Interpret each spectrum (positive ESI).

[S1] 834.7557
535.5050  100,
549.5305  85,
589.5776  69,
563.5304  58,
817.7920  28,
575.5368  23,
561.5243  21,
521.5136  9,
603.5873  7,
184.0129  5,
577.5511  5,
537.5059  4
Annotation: Ion formula probably C52H100NO6+. This scan alone may not settle the call. RT = 3998 s

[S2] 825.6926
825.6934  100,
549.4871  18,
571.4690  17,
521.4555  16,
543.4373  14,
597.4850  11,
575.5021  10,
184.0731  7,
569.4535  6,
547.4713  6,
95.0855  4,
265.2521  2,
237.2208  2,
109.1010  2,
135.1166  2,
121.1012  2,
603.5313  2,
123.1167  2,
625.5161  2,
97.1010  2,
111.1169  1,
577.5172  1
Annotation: Fragments with one fitting formula: 135.1166 C10H15+, 123.1167 C9H15+, 121.1012 C9H13+, 111.1169 C8H15+, 109.1010 C8H13+, 97.1010 C7H13+, 95.0855 C7H11+. RT = 3963 s

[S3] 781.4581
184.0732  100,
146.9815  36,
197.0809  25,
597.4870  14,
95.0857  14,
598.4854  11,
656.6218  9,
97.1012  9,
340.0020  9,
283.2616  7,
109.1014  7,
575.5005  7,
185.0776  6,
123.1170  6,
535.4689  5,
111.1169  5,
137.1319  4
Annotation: Fragments with one fitting formula: 123.1170 C9H15+, 111.1169 C8H15+, 109.1014 C8H13+, 97.1012 C7H13+, 95.0857 C7H11+. RT = 3898 s

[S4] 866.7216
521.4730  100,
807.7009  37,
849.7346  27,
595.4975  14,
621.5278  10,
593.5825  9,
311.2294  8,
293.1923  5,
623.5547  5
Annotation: Ion formula probably C55H96NO6+. RT = 3832 s.
Peak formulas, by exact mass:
- 595.4975 C39H65NO3+•
- 521.4730 C37H61O+

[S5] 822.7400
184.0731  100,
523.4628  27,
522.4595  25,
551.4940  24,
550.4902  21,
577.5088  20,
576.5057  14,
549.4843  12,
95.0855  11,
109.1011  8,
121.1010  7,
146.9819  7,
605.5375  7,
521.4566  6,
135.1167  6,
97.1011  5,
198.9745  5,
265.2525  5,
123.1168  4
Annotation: Fragments with one fitting formula: 135.1167 C10H15+, 121.1010 C9H13+, 109.1011 C8H13+, 97.1011 C7H13+, 95.0855 C7H11+. RT = 3953 s

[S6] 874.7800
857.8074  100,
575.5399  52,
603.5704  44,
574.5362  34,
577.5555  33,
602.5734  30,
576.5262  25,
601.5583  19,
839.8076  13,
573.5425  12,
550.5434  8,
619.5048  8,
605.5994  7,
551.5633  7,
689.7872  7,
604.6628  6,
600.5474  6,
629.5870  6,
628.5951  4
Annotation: Composition C55H104NO6+; not identified further. This scan alone may not settle the call. (p = 0.90). RT = 3986 s.
Peak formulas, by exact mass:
- 689.7872 C49H101+ (C6H3NO6 lost)
- 629.5870 C42H77O3+
- 603.5704 C40H75O3+
- 602.5734 C36H76NO5+
- 601.5583 C40H73O3+
- 577.5555 C38H73O3+
- 575.5399 C38H71O3+
- 573.5425 C35H73O5+

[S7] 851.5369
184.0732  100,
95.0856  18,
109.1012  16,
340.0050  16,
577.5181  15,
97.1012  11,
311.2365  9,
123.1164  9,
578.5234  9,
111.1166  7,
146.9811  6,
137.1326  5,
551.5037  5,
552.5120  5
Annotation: Fragments with one fitting formula: 123.1164 C9H15+, 111.1166 C8H15+, 109.1012 C8H13+, 97.1012 C7H13+, 95.0856 C7H11+. RT = 3933 s

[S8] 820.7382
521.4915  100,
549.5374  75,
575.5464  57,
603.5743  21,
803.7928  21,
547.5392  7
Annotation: Composition C51H98NO6+; not identified further. This scan alone may not settle the call. RT = 3947 s

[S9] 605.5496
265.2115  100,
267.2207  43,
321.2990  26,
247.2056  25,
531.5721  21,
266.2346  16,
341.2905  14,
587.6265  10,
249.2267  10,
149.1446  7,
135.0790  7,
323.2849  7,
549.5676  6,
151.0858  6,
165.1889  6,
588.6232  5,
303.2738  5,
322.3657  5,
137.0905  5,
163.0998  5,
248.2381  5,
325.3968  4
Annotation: Composition C39H73O4+; not identified further. This scan alone may not settle the call. Much of the strong signal is not assigned to this ion. RT = 4011 s

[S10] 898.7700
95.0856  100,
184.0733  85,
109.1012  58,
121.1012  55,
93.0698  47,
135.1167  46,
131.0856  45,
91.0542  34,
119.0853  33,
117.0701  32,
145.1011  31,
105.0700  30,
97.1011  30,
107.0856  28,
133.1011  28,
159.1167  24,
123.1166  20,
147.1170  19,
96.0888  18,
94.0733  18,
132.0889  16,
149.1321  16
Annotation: Fragments with one fitting formula: 159.1167 C12H15+, 149.1321 C11H17+, 147.1170 C11H15+, 145.1011 C11H13+, 135.1167 C10H15+, 133.1011 C10H13+, 131.0856 C10H11+, 123.1166 C9H15+, 121.1012 C9H13+, 119.0853 C9H11+, 117.0701 C9H9+, 109.1012 C8H13+, 107.0856 C8H11+, 105.0700 C8H9+, 97.1011 C7H13+, 95.0856 C7H11+, 93.0698 C7H9+, 91.0542 C7H7+. RT = 3952 s

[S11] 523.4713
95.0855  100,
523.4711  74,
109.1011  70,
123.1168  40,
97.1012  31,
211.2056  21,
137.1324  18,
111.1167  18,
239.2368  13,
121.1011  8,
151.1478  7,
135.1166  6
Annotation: Ion formula probably C33H63O4+. RT = 3976 s.
Peak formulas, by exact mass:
- 523.4711 precursor
- 239.2368 C16H31O+
- 211.2056 C14H27O+
- 151.1478 C11H19+
- 137.1324 C10H17+
- 135.1166 C10H15+
- 123.1168 C9H15+
- 121.1011 C9H13+
- 111.1167 C8H15+
- 109.1011 C8H13+
- 97.1012 C7H13+
- 95.0855 C7H11+

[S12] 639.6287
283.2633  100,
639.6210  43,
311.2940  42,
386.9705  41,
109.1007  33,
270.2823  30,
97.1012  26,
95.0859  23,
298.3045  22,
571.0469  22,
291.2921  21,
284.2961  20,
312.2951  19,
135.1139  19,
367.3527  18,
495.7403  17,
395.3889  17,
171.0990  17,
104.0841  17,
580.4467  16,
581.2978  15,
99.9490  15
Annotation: Ion formula probably C41H83O4+. This scan alone may not settle the call. RT = 3881 s

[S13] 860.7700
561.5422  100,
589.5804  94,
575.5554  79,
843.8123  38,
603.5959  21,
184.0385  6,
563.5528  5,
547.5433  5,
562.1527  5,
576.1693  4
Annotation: Ion formula probably C54H102NO6+. RT = 4005 s

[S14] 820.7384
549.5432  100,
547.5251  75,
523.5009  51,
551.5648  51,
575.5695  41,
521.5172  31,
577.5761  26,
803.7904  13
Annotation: Ion formula probably C51H98NO6+. This scan alone may not settle the call. RT = 4009 s

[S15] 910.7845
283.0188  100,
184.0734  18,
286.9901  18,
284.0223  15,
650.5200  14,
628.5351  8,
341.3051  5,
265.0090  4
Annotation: Ion formula probably C58H104NO6+. Much of the strong signal is not assigned to this ion. RT = 4001 s

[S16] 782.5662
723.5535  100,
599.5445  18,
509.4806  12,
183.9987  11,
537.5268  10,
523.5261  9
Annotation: Tentatively the lipid PC 34:1 (C42H82NO8P, [M+Na]+). (p = 0.68). RT = 3894 s.
Peak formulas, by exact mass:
- 523.5261 C38H67+
- 183.9987 CH8NNaO6P+

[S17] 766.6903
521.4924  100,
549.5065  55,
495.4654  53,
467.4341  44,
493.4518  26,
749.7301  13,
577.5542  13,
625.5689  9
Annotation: Ion formula probably C47H92NO6+. This scan alone may not settle the call. (p = 0.78). RT = 3857 s.
Peak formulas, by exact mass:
- 577.5542 C38H73O3+ (C9H19NO3 lost)
- 521.4924 C34H65O3+

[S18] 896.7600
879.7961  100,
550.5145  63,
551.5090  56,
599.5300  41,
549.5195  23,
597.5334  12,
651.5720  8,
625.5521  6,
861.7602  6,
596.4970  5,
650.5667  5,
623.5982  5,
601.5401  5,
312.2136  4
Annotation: Ion formula probably C57H100NO6+. What was isolated is the M+2 isotope of that ion. RT = 3912 s

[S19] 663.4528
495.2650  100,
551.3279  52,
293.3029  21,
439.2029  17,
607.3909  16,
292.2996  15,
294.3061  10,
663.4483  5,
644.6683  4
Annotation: Likely Tris(2,4-di-tert-butylphenyl)phosphate, CC(C)(C)c1ccc(OP(=O)(Oc2ccc(C(C)(C)C)cc2C(C)(C)C)Oc2ccc(C(C)(C)C)cc2C(C)(C)C)c(C(C)(C)C)c1 or a close isomer (C42H63O4P, [M+H]+). (p = 0.77). RT = 3802 s.
Chance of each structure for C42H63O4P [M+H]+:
- 37% Tris(2,4-di-tert-butylphenyl)phosphate, CC(C)(C)c1ccc(OP(=O)(Oc2ccc(C(C)(C)C)cc2C(C)(C)C)Oc2ccc(C(C)(C)C)cc2C(C)(C)C)c(C(C)(C)C)c1
- 6% tris(3,5-ditert-butylphenyl) phosphate, CC(C)(C)c1cc(OP(=O)(Oc2cc(C(C)(C)C)cc(C(C)(C)C)c2)Oc2cc(C(C)(C)C)cc(C(C)(C)C)c2)cc(C(C)(C)C)c1
- 4% tris(2,5-ditert-butylphenyl) phosphate, CC(C)(C)c1ccc(C(C)(C)C)c(OP(=O)(Oc2cc(C(C)(C)C)ccc2C(C)(C)C)Oc2cc(C(C)(C)C)ccc2C(C)(C)C)c1
- 53% none of these
Peak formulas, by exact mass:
- 663.4483 precursor
- 607.3909 C38H56O4P+ (C4H8 lost)
- 551.3279 C34H48O4P+ (C8H16 lost)
- 495.2650 C30H40O4P+ (C12H24 lost)
- 439.2029 C26H32O4P+

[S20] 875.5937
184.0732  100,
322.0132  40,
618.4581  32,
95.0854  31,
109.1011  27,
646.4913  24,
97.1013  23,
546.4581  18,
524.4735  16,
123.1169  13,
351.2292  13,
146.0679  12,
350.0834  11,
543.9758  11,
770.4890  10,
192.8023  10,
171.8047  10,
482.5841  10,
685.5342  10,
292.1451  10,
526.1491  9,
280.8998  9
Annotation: Fragments with one fitting formula: 123.1169 C9H15+, 109.1011 C8H13+, 97.1013 C7H13+, 95.0854 C7H11+. RT = 3926 s

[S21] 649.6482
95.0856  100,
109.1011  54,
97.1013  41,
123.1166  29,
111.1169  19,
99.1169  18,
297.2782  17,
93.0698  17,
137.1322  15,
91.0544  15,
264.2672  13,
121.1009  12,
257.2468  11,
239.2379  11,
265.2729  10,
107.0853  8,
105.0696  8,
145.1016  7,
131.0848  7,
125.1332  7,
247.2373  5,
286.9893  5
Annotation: Formula candidates: C43H85O3+ 0.85. The first would be C43H84O3 as [M+H]+. Assuming C43H85O3+: fragments: 297.2782 C19H37O2+, 257.2468 C16H33O2+, 239.2379 C16H31O+, 145.1016 C11H13+, 137.1322 C10H17+, 131.0848 C10H11+, 125.1332 C9H17+, 123.1166 C9H15+, 121.1009 C9H13+, 111.1169 C8H15+, 109.1011 C8H13+, 107.0853 C8H11+, 105.0696 C8H9+, 99.1169 C7H15+, 97.1013 C7H13+, 95.0856 C7H11+, 93.0698 C7H9+, 91.0544 C7H7+. RT = 3991 s

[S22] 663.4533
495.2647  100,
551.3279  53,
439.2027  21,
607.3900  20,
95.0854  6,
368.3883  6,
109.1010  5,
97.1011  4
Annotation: Likely Tris(2,4-di-tert-butylphenyl)phosphate, CC(C)(C)c1ccc(OP(=O)(Oc2ccc(C(C)(C)C)cc2C(C)(C)C)Oc2ccc(C(C)(C)C)cc2C(C)(C)C)c(C(C)(C)C)c1 or a close isomer (C42H63O4P, [M+H]+). (p = 0.74). RT = 3884 s.
Chance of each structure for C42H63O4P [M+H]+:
- 43% Tris(2,4-di-tert-butylphenyl)phosphate, CC(C)(C)c1ccc(OP(=O)(Oc2ccc(C(C)(C)C)cc2C(C)(C)C)Oc2ccc(C(C)(C)C)cc2C(C)(C)C)c(C(C)(C)C)c1
- 4% tris(3,5-ditert-butylphenyl) phosphate, CC(C)(C)c1cc(OP(=O)(Oc2cc(C(C)(C)C)cc(C(C)(C)C)c2)Oc2cc(C(C)(C)C)cc(C(C)(C)C)c2)cc(C(C)(C)C)c1
- 53% none of these
Peak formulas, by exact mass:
- 607.3900 C38H56O4P+ (C4H8 lost)
- 551.3279 C34H48O4P+ (C8H16 lost)
- 495.2647 C30H40O4P+ (C12H24 lost)
- 439.2027 C26H32O4P+
- 109.1010 C8H13+
- 97.1011 C7H13+
- 95.0854 C7H11+

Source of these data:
Organism: Homo sapiens
MS platform: LTQ Orbitrap Velos
Preparation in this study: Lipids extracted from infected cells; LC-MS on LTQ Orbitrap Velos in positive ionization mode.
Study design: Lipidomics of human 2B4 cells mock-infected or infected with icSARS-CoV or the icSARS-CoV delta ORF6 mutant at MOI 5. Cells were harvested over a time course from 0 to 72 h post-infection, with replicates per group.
Material: cells
Method: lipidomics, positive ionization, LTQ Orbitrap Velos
Time: 48 h post-infection
Treatment: icSARS-CoV infection
Strain: 2B4
Dose: MOI 5
Study: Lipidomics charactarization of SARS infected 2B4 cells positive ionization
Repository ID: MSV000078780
